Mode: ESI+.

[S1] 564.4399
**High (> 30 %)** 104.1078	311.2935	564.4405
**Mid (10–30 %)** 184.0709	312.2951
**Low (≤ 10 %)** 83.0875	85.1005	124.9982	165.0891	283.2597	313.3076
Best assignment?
Tentative composition C30H63NO6P+. RT = 428 s

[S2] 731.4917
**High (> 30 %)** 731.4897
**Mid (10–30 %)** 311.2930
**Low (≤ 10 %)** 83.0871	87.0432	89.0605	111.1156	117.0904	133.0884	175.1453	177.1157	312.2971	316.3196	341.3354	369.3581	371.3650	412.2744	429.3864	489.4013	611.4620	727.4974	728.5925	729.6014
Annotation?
Tentative composition C37H72NaO12+. Another ion of the same compound would help confirm this. RT = 434 s

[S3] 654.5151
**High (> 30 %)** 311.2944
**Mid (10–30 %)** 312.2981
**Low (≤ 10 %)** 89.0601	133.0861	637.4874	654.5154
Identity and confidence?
Likely CCCCCCCCCCCCCCCCCC(=O)OCCOCCOCCOCCOCCOCCOCCOCCO or a close isomer (C34H68O10, [M+NH4]+). RT = 419 s.
Candidates for C34H68O10 [M+NH4]+, with the chance of each: CCCCCCCCCCCCCCCCCC(=O)OCCOCCOCCOCCOCCOCCOCCOCCO 0.74; other 0.26
Assigned peaks: 311.2944: C20H39O2+; 654.5154: C34H72NO10+ precursor

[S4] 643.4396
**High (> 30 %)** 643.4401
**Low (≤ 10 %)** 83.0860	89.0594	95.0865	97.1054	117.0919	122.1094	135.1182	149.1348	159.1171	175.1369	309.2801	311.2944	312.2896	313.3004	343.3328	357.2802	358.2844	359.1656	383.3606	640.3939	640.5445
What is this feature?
Tentative composition C33H64NaO10+. Another ion of the same compound would help confirm this. RT = 442 s

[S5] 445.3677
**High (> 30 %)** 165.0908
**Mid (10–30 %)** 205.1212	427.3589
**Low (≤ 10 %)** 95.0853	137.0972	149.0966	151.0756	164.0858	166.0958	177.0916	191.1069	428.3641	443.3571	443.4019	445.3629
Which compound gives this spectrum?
Tentative composition C29H49O3+. RT = 444 s.
Candidates for C29H48O3 [M+H]+, with the chance of each: Cc1c(C)c2c(c(C)c1O)CC(=O)C(C)(CCCC(C)CCCC(C)CCCC(C)C)O2 0.07; Cc1c(C)c2c(c(C)c1O)CCC(C)(CCCC(C)CCCC(C)CCCC1(C)CO1)O2 (in silico) 0.06; Cc1c(C)c2c(c(C)c1O)CCC(C)(CCCC(C)CCCC(C)CCCC(C)C=O)O2 (in silico) 0.05; other 0.82
Assigned peaks: 95.0853: C7H11+; 137.0972: C9H13O+; 149.0966: C10H13O+; 151.0756: C9H11O2+; 165.0908: C10H13O2+; 177.0916: C11H13O2+; 191.1069: C12H15O2+; 427.3589: C29H47O2+ (H2O lost)

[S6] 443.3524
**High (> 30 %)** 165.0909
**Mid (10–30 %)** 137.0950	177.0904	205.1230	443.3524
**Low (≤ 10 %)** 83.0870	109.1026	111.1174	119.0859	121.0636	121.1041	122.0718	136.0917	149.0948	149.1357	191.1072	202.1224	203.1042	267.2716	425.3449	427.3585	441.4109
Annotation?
Ion C29H47O3+, likely [M+H]+ of C29H46O3; structure open. RT = 446 s.
Assigned peaks: 111.1174: C8H15+; 119.0859: C9H11+; 165.0909: C10H13O2+; 177.0904: C11H13O2+; 191.1072: C12H15O2+; 205.1230: C13H17O2+; 443.3524: C29H47O3+ precursor

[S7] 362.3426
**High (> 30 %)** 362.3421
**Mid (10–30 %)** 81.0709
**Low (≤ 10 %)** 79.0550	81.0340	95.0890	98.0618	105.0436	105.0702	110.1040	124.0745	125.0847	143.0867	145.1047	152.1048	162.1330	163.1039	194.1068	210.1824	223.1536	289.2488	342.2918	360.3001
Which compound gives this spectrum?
Fragments with one fitting formula: 105.0702 C8H9+, 81.0340 C5H5O+. No formula scored well. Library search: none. RT = 447 s

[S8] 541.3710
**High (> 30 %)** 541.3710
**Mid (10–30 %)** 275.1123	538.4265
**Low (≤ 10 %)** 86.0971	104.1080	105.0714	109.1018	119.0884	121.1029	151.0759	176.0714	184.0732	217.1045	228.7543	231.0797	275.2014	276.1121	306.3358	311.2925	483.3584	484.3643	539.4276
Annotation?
Fragments with one fitting formula: 151.0759 C9H11O2+, 109.1018 C8H13+, 86.0971 C5H12N+. No formula scored well. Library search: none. RT = 421 s

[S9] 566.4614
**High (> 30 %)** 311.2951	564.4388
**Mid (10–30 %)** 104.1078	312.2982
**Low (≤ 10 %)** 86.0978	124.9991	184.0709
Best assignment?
[M+NH4]+ of C30H60O8; a weak lead is CCCCCCCCCCCCCCCCCC(=O)OCCOCCOCCOCCOCCOCCO or something close to it. This scan alone may not settle the call. RT = 427 s.
Candidates for C30H60O8 [M+NH4]+, with the chance of each: CCCCCCCCCCCCCCCCCC(=O)OCCOCCOCCOCCOCCOCCO 0.63; other 0.37
Assigned peaks: 311.2951: C20H39O2+

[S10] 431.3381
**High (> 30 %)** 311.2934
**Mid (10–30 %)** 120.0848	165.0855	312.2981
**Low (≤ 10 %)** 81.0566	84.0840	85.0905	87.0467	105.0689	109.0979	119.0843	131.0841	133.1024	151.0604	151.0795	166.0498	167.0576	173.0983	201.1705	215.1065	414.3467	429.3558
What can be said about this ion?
Fragments with one fitting formula: 166.0498 C8H8NO3+, 151.0604 C5H11O5+. No formula scored well. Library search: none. RT = 426 s

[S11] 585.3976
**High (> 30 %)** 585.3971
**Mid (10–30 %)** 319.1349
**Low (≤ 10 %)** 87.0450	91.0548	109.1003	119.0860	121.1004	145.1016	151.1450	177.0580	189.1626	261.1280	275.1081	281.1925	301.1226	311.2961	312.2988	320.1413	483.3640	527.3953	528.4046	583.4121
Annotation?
The ion is C30H58NaO9+. RT = 419 s

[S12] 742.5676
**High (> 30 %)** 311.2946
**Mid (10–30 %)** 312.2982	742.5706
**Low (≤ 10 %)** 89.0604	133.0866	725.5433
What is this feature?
[M+NH4]+ of C38H76O12; a weak lead is CCCCCCCCCCCCCCCCCC(=O)OCCOCCOCCOCCOCCOCCOCCOCCOCCOCCO or something close to it. RT = 414 s.
Candidates for C38H76O12 [M+NH4]+, with the chance of each: CCCCCCCCCCCCCCCCCC(=O)OCCOCCOCCOCCOCCOCCOCCOCCOCCOCCO 0.69; other 0.31
Assigned peaks: 89.0604: C4H9O2+; 133.0866: C6H13O3+; 311.2946: C20H39O2+; 725.5433: C38H77O12+ (NH3 lost); 742.5706: C38H80NO12+ precursor

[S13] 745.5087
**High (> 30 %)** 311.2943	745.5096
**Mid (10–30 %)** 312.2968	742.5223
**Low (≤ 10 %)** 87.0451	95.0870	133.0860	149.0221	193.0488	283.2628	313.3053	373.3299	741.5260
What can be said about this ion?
Likely CCCCCCCCCCCCCCCCCC(=O)OCCOCCOCCOCCOCCOCCOCCOCCOCCOC(C)=O or a close isomer (C38H74O12, [M+Na]+). RT = 438 s.
Candidates for C38H74O12 [M+Na]+, with the chance of each: CCCCCCCCCCCCCCCCCC(=O)OCCOCCOCCOCCOCCOCCOCCOCCOCCOC(C)=O 0.71; other 0.29
Assigned peaks: 87.0451: C4H7O2+; 133.0860: C6H13O3+; 283.2628: C18H35O2+; 311.2943: C20H39O2+; 745.5096: C38H74NaO12+ precursor

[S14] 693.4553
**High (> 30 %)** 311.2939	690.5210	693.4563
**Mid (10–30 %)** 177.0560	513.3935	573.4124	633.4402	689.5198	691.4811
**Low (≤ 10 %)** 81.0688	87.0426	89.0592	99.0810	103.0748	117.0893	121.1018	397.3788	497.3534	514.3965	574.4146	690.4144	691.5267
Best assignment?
Losses from the precursor: C6H12O6 to 513.3935. Fragments with one fitting formula: 121.1018 C9H13+, 99.0810 C6H11O+. No formula scored well. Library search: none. RT = 438 s

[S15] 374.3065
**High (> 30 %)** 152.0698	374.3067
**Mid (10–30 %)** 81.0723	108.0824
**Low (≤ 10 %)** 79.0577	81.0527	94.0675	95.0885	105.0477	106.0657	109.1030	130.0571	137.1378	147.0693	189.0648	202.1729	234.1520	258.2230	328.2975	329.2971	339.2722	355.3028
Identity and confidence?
Fragments with one fitting formula: 106.0657 C7H8N+. No formula scored well. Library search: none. RT = 422 s

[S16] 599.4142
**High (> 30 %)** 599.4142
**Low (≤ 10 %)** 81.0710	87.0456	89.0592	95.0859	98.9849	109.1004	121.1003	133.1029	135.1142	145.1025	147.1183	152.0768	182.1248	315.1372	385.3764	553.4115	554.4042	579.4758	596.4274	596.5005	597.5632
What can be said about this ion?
Tentative composition C33H59O9+. This scan alone may not settle the call. RT = 443 s

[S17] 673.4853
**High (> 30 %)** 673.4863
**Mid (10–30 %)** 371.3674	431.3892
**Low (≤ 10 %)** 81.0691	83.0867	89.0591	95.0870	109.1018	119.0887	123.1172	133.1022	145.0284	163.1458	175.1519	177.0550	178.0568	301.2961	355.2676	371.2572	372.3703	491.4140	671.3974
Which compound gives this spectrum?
Fragments with one fitting formula: 123.1172 C9H15+, 109.1018 C8H13+. No formula scored well. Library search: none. RT = 438 s

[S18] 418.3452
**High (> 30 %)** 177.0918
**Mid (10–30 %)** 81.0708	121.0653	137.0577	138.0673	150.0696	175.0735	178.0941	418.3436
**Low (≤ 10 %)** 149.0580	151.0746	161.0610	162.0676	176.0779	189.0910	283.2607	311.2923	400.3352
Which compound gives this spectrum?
Fragments with one fitting formula: 121.0653 C8H9O+. Formula candidates: C23H49NO3P+ (score 0.12, explains 38%). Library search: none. RT = 447 s

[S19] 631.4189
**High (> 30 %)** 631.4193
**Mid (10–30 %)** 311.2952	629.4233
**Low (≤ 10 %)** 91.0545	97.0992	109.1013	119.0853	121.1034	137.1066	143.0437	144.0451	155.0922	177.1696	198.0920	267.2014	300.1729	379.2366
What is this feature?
Fragments with one fitting formula: 109.1013 C8H13+, 91.0545 C7H7+. No formula scored well. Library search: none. RT = 420 s

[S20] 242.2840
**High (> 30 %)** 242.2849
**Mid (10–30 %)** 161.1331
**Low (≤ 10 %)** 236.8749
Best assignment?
Tentative composition C16H36N+. This scan alone may not settle the call. RT = 426 s

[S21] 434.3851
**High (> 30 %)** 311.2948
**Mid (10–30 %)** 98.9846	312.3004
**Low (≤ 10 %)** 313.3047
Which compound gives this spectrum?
The ion is C24H52NO5+. Much of the strong signal is not assigned to this ion. RT = 434 s

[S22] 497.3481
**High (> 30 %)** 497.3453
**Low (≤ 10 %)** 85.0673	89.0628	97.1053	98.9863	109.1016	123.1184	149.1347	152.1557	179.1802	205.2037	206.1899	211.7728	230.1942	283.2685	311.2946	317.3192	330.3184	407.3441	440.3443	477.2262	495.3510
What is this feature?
Fragments with one fitting formula: 109.1016 C8H13+. No formula scored well. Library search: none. RT = 423 s

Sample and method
Organism or sample type: Homo sapiens
MS platform: maXis
Preparation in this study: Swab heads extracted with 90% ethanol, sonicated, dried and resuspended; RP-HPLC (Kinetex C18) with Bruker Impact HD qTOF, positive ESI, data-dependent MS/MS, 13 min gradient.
Method: RP C18 LC-MS/MS positive, maXis qTOF
Material: feces (swab extract)
Extract: 90% ethanol
Study: AMG 500 antibiotics 09222016
